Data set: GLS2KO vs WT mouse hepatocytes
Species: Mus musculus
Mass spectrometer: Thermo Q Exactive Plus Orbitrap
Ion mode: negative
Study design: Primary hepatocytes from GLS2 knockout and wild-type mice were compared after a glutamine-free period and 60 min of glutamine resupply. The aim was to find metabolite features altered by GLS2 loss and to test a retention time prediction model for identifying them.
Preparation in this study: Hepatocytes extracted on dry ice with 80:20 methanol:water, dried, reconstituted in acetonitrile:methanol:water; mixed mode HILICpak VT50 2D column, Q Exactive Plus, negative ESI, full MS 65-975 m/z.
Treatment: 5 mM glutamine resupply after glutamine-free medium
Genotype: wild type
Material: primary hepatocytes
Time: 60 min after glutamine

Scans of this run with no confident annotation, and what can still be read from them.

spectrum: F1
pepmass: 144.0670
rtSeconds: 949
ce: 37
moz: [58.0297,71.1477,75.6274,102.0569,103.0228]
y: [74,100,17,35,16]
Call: [M-H]- of C6H11NO3; best candidate, uncertain: 4-acetamidobutanoate, CC(=O)NCCCC(=O)O. Much of the strong signal is not assigned to this ion.

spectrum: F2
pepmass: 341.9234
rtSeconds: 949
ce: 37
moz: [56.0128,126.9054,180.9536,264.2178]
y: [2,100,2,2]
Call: Reads as inorganic or metal-containing ion. (p = 0.65)

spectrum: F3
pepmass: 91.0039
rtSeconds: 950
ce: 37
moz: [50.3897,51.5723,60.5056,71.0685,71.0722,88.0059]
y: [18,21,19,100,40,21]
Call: Ion formula probably C2H3O4-. Much of the strong signal is not assigned to this ion.

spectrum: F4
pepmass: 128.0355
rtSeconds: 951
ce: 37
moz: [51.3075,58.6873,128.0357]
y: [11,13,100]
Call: Ion formula probably C5H6NO3-. A better scan would help confirm this.

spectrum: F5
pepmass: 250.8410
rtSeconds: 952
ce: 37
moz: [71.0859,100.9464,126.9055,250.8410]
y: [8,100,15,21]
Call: Reads as inorganic or metal-containing ion. (p = 0.65)

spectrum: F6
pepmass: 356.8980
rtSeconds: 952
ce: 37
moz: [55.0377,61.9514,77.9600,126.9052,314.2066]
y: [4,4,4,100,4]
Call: Reads as inorganic or metal-containing ion. (p = 0.65)

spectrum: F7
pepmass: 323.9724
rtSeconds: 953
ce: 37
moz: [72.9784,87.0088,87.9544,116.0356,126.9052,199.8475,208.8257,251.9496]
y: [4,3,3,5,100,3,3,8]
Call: Reads as inorganic or metal-containing ion. (p = 0.80)

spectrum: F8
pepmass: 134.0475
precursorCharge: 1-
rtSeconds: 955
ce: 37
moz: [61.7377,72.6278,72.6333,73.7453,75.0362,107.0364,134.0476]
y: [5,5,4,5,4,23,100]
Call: The ion is C5H4N5-. A better scan would help confirm this.

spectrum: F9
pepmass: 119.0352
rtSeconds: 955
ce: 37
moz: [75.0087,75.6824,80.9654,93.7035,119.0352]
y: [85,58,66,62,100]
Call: The ion is C4H7O4-. A better scan would help confirm this. Much of the strong signal is not assigned to this ion.

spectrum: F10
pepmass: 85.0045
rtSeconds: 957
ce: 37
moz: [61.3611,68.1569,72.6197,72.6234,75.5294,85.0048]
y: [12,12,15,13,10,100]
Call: The ion is C2HN2O2-. A better scan would help confirm this.

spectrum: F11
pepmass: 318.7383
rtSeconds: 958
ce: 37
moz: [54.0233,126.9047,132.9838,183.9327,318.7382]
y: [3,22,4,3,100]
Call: Reads as inorganic or metal-containing ion. (p = 0.65)

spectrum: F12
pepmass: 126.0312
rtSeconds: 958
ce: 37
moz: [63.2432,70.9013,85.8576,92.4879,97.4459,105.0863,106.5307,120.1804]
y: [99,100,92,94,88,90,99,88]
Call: Ion formula probably C4H4N3O2-. Another ion of the same compound would help confirm this. Much of the strong signal is not assigned to this ion. The spectrum may be mixed.

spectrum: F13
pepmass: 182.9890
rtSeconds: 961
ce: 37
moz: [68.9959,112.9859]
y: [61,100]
assignment: ["CF3-","C2F3O2- loss of CHF3"]
Call: Ion formula probably C3HF6O2-. (p = 0.83)

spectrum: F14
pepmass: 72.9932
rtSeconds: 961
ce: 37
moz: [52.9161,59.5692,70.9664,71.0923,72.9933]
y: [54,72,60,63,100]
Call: Likely formula C2H2O3 ([M-H]-, ion C2HO3-). Much of the strong signal is not assigned to this ion.

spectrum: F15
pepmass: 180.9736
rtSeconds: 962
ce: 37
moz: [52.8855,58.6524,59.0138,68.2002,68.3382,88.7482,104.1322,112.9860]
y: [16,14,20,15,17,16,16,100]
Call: Reads as salt cluster ion (C3HO4F3Na-). A better scan would help confirm this. (p = 0.95)

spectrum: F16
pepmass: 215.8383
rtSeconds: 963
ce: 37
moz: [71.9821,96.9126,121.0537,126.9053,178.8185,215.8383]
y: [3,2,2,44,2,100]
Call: Reads as inorganic or metal-containing ion. (p = 0.65)

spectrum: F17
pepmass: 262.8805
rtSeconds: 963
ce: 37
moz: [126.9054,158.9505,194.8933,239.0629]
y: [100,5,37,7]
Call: Reads as inorganic or metal-containing ion. (p = 0.65)

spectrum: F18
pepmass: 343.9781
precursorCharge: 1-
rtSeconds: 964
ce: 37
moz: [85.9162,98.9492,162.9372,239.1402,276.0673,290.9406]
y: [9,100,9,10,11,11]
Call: Reads as inorganic or metal-containing ion. (p = 0.65)

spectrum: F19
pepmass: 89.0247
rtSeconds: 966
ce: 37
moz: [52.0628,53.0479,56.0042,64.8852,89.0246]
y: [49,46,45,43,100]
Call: The ion is C3H5O3-. Much of the strong signal is not assigned to this ion.

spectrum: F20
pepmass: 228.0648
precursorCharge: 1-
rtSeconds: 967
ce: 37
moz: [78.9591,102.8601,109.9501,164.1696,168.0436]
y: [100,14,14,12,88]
assignment: ["O3P-",null,null,null,"C4H11NO4P- loss of C2H4O2"]
Call: Ion formula probably C6H15NO6P-. (p = 0.89)

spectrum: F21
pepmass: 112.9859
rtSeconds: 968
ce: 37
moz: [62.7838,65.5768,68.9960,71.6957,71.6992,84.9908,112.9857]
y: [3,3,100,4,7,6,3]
assignment: [null,null,"CF3- loss of CO2",null,null,"CF3O- loss of CO","C2F3O2- precursor"]
Call: Tentatively Trifluoroacetic acid, O=C(O)C(F)(F)F or a related isomer (C2HF3O2, [M-H]-). (p = 0.52).
Possible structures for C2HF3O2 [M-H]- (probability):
  Trifluoroacetic acid, O=C(O)C(F)(F)F: 48%
  none of these: 52%

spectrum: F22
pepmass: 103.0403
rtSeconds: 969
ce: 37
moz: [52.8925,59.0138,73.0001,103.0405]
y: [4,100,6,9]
assignment: [null,"C2H3O2- loss of C2H4O",null,"C4H7O3- precursor"]
Call: The ion is C4H7O3-. A better scan would help confirm this. (p = 0.98)

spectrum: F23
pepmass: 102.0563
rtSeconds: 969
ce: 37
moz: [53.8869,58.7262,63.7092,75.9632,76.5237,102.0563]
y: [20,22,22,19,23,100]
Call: The ion is C4H8NO2-. May be an in-source fragment. Much of the strong signal is not assigned to this ion.

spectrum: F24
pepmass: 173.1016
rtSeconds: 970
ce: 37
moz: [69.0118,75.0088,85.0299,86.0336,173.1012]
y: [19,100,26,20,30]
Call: Likely formula C8H15NO3 ([M-H]-, ion C8H14NO3-). The selected precursor is its M+1 isotope peak. (p = 0.79)

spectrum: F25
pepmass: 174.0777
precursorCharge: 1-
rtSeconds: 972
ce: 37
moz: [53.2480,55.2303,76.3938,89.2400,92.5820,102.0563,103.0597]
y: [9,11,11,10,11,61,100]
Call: Likely formula C7H13NO4 ([M-H]-, ion C7H12NO4-). Much of the strong signal is not assigned to this ion.

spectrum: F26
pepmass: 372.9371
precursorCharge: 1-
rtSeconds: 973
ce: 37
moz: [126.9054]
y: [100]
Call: Reads as inorganic or metal-containing ion. (p = 0.65)

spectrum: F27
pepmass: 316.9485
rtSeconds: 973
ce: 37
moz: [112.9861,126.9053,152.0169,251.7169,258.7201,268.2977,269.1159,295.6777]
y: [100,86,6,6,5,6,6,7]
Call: Reads as inorganic or metal-containing ion. (p = 0.65) The spectrum may be mixed.

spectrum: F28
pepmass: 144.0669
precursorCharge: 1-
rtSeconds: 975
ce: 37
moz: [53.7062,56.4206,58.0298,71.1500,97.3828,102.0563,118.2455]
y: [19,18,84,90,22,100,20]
assignment: [null,null,"C2H4NO- loss of C4H6O2",null,null,"C4H8NO2- loss of C2H2O",null]
Call: [M-H]- of C6H11NO3; best candidate, uncertain: 4-acetamidobutanoate, CC(=O)NCCCC(=O)O. (p = 0.69).
Possible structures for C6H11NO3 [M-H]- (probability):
  4-acetamidobutanoate, CC(=O)NCCCC(=O)O: 69%
  2-acetamidobutanoic acid, CCC(NC(C)=O)C(=O)O: 3%
  3-acetamidobutanoic acid, CC(=O)NC(C)CC(=O)O: 3%
  none of these: 25%

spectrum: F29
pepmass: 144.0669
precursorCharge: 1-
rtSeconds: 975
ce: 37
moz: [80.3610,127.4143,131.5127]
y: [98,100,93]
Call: The ion is C6H10NO3-. A better scan would help confirm this. Much of the strong signal is not assigned to this ion.

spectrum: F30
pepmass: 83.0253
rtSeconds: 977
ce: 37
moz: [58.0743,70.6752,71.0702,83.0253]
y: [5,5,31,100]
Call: The ion is C3H3N2O-. A better scan would help confirm this.
